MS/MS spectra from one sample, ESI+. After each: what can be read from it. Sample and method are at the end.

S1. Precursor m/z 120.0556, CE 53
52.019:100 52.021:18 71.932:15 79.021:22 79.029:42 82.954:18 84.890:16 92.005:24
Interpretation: The ion is C6H6N3+. This scan alone may not settle the call. Observed at 26.1 min.
Peaks:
- 79.029 = C4H3N2+ loss of C2H3N
- 52.019 = C3H2N+ loss of C3H4N2

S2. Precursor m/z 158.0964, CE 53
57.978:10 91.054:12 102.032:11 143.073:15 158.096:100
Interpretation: Ion formula probably C11H12N+. Observed at 26.1 min.
Peaks:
- 158.096 = C11H12N+ precursor
- 143.073 = C10H9N+•
- 91.054 = C7H7+ loss of C4H5N
Possible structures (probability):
- 18% 9-methyl-1H-1-benzazepine, Cc1cccc2c1NC=CC=C2 as [M+H]+
- 11% 6-methyl-1a,7b-dihydro-1H-cyclopropa[c]quinoline, Cc1ccc2c(c1)C1CC1C=N2 as [M+H]+
- 11% 6-methyl-2-azabicyclo[5.4.0]undeca-1,3,4,8,10-pentaene, CC1C=C=CN=C2C=CC=CC21 as [M+H]+
- 8% Cc1ccc2ccccc2[n+]1C as [M]+
- 52% not listed

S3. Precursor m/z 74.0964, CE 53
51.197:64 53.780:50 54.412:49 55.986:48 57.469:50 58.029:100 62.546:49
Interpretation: Ion formula probably C4H12N+. This scan alone may not settle the call. Some main peaks are unassigned, so the spectrum may be mixed. Observed at 26.2 min.

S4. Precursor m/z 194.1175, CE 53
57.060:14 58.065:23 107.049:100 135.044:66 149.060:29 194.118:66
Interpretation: Losses from the precursor: C2H7N to 149.060, C3H9N to 135.044. Observed at 26.2 min.

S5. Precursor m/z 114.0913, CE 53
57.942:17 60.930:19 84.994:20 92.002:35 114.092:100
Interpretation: The ion is C6H12NO+. Another ion of the same compound would help confirm this. Observed at 26.2 min.

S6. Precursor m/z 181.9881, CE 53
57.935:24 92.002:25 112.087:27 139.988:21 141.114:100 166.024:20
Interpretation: Unknown. Observed at 26.2 min.

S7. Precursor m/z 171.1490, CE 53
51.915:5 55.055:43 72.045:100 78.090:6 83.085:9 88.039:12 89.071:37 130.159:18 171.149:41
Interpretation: [M+H]+ of C9H18N2O; best candidate, uncertain: 3-Cyclohexyl-1,1-dimethylurea, CN(C)C(=O)NC1CCCCC1. Observed at 26.2 min.
Peaks:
- 171.149 = C9H19N2O+ precursor
- 89.071 = C3H9N2O+ loss of C6H10
- 83.085 = C6H11+ loss of C3H8N2O
- 72.045 = C3H6NO+ loss of C6H13N
- 55.055 = C4H7+ loss of C5H12N2O
Possible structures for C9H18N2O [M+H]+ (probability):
- 58% 3-Cyclohexyl-1,1-dimethylurea, CN(C)C(=O)NC1CCCCC1
- 10% N,N,4,4,6-pentamethyl-5,6-dihydro-1,3-oxazin-2-amine, CC1CC(C)(C)N=C(N(C)C)O1
- 32% not listed

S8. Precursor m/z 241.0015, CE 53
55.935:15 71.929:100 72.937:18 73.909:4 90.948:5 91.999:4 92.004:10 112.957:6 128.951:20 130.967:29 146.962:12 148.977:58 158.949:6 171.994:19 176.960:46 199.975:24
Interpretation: Reads as inorganic or metal-containing ion. Observed at 26.2 min.

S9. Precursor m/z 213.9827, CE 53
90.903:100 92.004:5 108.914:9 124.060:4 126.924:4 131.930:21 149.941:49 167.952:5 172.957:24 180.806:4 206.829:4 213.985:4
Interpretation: Reads as inorganic or metal-containing ion. Observed at 26.2 min.

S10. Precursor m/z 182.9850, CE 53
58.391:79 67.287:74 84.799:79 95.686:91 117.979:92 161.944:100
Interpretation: Reads as inorganic or metal-containing ion. This scan alone may not settle the call. Observed at 26.2 min.

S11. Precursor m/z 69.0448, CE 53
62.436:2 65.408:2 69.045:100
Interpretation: The ion is C3H5N2+. May be an in-source fragment. Observed at 26.2 min.

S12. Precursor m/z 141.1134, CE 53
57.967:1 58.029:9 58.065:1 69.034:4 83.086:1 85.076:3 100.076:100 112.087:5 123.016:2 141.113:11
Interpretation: The ion is C6H13N4+. Observed at 26.3 min.

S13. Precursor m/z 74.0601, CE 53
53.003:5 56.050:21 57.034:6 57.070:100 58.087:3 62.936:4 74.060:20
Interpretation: The ion is C3H8NO+. This scan alone may not settle the call. The spectrum may be mixed. Observed at 26.3 min.

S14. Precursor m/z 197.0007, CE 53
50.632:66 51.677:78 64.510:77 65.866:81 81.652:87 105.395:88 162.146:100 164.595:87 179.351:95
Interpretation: Reads as inorganic or metal-containing ion. This scan alone may not settle the call. Observed at 26.3 min.

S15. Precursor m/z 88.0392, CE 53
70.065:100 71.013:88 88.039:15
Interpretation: The ion is C3H6NO2+. The spectrum may be mixed. Observed at 26.3 min.

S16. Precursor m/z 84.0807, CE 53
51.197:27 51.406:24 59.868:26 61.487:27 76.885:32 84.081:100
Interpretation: The ion is C5H10N+. This scan alone may not settle the call. Some main peaks are unassigned, so the spectrum may be mixed. The spectrum may be mixed. Observed at 26.3 min.

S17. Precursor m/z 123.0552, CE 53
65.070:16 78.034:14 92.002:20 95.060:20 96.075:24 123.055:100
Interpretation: The ion is C6H7N2O+. This scan alone may not settle the call. Observed at 26.3 min.

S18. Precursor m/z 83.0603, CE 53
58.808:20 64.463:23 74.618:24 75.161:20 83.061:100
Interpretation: The ion is C4H7N2+. This scan alone may not settle the call. Observed at 26.3 min.

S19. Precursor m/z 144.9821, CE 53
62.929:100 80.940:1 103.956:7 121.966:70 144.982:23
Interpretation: Reads as inorganic or metal-containing ion. Observed at 26.3 min.

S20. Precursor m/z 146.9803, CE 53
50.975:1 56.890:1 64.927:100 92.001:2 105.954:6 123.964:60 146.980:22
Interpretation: Reads as inorganic or metal-containing ion. Observed at 26.3 min.

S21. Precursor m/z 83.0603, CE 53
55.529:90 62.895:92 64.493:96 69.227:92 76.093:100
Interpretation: The ion is C4H7N2+. This scan alone may not settle the call. Some main peaks are unassigned, so the spectrum may be mixed. Observed at 26.4 min.

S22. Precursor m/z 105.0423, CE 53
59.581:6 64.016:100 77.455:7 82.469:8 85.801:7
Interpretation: Ion formula probably C4H6N2Na+. This scan alone may not settle the call. Observed at 26.4 min.
Peaks:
- 64.016 = C2H3NNa+ loss of C2H3N

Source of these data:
MS platform: Thermo Q Exactive Orbitrap
Study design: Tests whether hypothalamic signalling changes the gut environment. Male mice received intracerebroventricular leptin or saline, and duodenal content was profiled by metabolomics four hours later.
This injection: run type: blank
Title: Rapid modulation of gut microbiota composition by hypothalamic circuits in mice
